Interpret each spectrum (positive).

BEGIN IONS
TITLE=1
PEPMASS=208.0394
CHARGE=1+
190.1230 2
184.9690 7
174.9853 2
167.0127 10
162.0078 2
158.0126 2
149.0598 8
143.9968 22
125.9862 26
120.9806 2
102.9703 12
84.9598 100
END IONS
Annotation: Likely inorganic or metal-containing ion. (p = 0.80). RT 1.9 min.

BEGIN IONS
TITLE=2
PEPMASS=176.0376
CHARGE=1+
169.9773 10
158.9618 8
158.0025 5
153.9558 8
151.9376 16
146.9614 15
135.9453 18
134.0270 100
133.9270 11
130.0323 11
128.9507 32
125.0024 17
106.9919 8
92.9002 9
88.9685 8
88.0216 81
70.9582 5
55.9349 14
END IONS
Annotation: [M+H]+ of C6H9NO3S; best candidate, uncertain: CC(=O)N1CSCC1C(=O)O. (p = 0.68). RT 2.0 min.
Peak assignments: m/z 134.0270 C4H8NO2S+ (loss of C2H2O); m/z 130.0323 C5H8NOS+ (loss of CH2O2); m/z 88.9685 C2HO2S+ (loss of C4H9NO); m/z 88.0216 C3H6NS+ (loss of C3H4O3)
Structure candidates for C6H9NO3S [M+H]+, most likely first: CC(=O)N1CSCC1C(=O)O 0.68; N-Acetyl-thiaproline, CC(=O)N1CCSC1C(=O)O 0.07; none of these 0.25

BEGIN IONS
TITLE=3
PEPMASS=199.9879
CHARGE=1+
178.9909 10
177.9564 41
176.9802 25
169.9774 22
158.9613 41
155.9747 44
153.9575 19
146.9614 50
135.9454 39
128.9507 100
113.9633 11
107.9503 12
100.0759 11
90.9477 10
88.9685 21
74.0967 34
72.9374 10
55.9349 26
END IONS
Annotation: Likely inorganic or metal-containing ion. (p = 0.80). RT 1.7 min.

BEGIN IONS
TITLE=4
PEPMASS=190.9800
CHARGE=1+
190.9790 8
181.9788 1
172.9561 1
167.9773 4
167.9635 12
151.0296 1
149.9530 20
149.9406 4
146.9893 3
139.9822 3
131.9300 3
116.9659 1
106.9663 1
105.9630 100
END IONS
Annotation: Likely inorganic or metal-containing ion. (p = 0.80). RT 2.1 min.

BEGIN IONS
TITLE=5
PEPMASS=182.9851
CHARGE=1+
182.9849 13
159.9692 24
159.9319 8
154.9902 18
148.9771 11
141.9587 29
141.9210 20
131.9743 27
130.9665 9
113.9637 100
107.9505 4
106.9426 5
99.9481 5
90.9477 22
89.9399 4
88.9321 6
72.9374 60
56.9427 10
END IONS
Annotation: Likely inorganic or metal-containing ion. (p = 0.80). RT 2.1 min.

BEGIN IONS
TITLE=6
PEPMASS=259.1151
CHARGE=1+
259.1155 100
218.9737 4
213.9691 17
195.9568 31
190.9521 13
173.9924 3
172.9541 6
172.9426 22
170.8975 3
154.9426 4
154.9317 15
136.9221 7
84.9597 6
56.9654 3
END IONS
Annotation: Likely inorganic or metal-containing ion. (p = 0.80). RT 2.1 min.

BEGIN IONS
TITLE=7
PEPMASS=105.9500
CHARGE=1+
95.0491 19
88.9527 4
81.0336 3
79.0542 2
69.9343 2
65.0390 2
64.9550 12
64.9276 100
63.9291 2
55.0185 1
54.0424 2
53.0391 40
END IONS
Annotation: Likely inorganic or metal-containing ion. This scan alone may not settle the call. (p = 0.78). RT 1.7 min.

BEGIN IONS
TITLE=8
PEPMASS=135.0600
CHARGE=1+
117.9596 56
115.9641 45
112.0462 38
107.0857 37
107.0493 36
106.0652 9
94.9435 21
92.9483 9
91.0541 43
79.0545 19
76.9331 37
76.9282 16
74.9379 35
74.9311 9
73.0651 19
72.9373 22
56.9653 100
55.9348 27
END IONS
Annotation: Fragments with one fitting formula: 73.0651 C4H9O+. RT 1.7 min.

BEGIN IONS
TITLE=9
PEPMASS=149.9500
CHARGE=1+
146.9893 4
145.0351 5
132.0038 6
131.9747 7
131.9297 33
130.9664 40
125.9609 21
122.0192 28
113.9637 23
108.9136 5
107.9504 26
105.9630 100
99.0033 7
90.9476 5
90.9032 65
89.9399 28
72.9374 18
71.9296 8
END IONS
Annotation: Likely inorganic or metal-containing ion. (p = 0.80). RT 1.7 min.

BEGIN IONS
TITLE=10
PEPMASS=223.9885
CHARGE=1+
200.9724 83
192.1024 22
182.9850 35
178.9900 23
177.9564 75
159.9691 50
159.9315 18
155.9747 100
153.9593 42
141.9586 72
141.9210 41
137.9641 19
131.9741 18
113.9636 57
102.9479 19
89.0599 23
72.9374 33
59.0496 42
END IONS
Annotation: Likely inorganic or metal-containing ion. (p = 0.80). RT 2.1 min.

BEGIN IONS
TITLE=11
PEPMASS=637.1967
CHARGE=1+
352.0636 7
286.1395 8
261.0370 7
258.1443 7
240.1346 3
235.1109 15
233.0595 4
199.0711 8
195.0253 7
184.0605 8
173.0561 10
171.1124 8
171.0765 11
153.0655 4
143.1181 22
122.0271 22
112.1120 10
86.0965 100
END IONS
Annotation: Ion C23H37N6O11S2+, likely [M+H]+ of C23H36N6O11S2; structure open. (p = 0.78). RT 2.0 min.
Peak assignments: m/z 286.1395 C12H20N3O5+; m/z 258.1443 C11H20N3O4+; m/z 199.0711 C8H11N2O4+; m/z 184.0605 C8H10NO4+; m/z 173.0561 C6H9N2O4+; m/z 171.1124 C8H15N2O2+; m/z 171.0765 C7H11N2O3+; m/z 143.1181 C7H15N2O+; m/z 122.0271 C3H8NO2S+; m/z 112.1120 C7H14N+; m/z 86.0965 C5H12N+

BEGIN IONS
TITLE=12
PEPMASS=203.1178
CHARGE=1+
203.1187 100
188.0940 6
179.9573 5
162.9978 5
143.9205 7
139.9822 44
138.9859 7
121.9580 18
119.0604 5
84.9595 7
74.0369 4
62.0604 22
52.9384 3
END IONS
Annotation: Fragments with one fitting formula: 119.0604 C7H7N2+, 62.0604 C2H8NO+. RT 1.8 min.

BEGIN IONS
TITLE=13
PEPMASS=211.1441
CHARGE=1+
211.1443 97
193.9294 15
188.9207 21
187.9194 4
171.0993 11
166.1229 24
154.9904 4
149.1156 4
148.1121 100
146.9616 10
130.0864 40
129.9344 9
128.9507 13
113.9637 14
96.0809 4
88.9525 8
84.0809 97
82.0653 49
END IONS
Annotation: Ion C11H19N2O2+, likely [M+H]+ of C11H18N2O2; structure open. (p = 0.83). RT 1.8 min.
Peak assignments: m/z 211.1443 C11H19N2O2+ (precursor); m/z 166.1229 C10H16NO+ (loss of CH3NO); m/z 148.1121 C10H14N+ (loss of CH5NO2); m/z 130.0864 C6H12NO2+ (loss of C5H7N); m/z 96.0809 C6H10N+ (loss of C5H9NO2); m/z 84.0809 C5H10N+ (loss of C6H9NO2); m/z 82.0653 C5H8N+ (loss of C6H11NO2)

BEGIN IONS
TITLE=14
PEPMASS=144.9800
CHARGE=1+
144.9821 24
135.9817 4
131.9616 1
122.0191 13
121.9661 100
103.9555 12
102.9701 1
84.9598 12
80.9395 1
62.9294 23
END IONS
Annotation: Likely inorganic or metal-containing ion. (p = 0.80). RT 2.1 min.

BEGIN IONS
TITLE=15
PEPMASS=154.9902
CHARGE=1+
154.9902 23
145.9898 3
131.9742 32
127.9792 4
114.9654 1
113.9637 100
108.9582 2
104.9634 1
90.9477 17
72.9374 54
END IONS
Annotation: Likely inorganic or metal-containing ion. (p = 0.80). RT 1.7 min.

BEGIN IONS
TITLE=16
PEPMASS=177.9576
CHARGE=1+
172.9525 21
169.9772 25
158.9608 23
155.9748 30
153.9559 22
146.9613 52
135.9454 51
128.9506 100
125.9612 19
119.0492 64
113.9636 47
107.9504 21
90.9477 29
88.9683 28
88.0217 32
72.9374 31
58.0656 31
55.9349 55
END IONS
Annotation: Likely inorganic or metal-containing ion. (p = 0.80). RT 1.9 min.

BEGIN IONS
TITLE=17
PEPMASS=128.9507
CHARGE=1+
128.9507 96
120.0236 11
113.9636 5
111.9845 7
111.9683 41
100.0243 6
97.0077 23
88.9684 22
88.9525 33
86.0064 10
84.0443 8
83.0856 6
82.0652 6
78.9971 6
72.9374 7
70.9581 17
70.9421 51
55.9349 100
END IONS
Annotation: Likely inorganic or metal-containing ion. (p = 0.80). RT 1.8 min.

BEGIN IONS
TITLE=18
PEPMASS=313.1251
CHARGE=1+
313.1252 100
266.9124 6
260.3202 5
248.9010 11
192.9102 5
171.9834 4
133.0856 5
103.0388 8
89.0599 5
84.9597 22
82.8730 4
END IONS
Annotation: Fragments with one fitting formula: 103.0388 C4H7O3+, 89.0599 C4H9O2+. Often a marker: 89.0599 (polyethylene glycol unit); isomers are possible. RT 1.9 min.

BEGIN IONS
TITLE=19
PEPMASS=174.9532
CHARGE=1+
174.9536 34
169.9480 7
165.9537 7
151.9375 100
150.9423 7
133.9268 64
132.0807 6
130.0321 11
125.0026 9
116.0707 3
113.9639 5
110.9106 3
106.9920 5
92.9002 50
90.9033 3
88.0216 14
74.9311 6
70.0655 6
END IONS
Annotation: Likely inorganic or metal-containing ion. (p = 0.80). RT 1.7 min.

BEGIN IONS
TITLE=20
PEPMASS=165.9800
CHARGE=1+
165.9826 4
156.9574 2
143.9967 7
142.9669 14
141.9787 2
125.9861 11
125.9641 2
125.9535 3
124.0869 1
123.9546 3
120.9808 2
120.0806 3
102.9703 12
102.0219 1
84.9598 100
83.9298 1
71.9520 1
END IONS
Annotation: Likely inorganic or metal-containing ion. (p = 0.80). RT 1.9 min.

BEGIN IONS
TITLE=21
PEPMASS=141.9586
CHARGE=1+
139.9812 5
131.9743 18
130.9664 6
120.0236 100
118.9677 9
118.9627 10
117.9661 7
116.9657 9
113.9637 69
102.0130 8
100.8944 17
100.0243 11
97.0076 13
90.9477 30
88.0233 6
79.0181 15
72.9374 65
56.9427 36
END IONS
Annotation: Likely inorganic or metal-containing ion. This scan alone may not settle the call. (p = 0.78). RT 1.8 min.

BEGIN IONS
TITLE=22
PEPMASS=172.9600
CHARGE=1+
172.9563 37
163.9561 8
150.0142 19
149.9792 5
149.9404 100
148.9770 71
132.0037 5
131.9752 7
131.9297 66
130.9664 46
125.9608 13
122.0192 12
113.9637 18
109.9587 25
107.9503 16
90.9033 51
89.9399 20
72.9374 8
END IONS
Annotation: Likely inorganic or metal-containing ion. (p = 0.80). RT 1.8 min.

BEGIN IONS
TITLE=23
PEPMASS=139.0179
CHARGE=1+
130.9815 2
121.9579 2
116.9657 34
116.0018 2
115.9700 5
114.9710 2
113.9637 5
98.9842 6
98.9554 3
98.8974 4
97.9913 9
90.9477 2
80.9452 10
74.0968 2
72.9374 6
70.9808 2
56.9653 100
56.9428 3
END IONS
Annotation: Likely inorganic or metal-containing ion. (p = 0.80). RT 2.0 min.

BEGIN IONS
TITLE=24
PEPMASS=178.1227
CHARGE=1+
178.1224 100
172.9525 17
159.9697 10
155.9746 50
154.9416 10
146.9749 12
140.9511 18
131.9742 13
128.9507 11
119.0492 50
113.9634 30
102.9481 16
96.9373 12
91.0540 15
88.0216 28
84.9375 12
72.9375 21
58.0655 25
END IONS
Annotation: The ion is C11H16NO+. Much of the strong signal is not assigned to this ion. RT 1.8 min.

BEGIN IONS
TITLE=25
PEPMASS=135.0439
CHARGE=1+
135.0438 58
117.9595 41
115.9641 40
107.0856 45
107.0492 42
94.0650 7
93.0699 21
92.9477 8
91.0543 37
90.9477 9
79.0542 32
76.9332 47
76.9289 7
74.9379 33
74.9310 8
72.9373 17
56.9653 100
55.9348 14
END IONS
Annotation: Tentative composition C8H7O2+. May be an in-source fragment. Much of the strong signal is not assigned to this ion. RT 1.8 min.

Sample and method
Sample origin: Mus musculus
MS platform: Q Exactive
Material: serum
Treatment: sleep deprivation
Strain: C57BL/6N
Extract: methanol-water (4:1)
Method: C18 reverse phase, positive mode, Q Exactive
Project: ONR Primary - plasma
Repository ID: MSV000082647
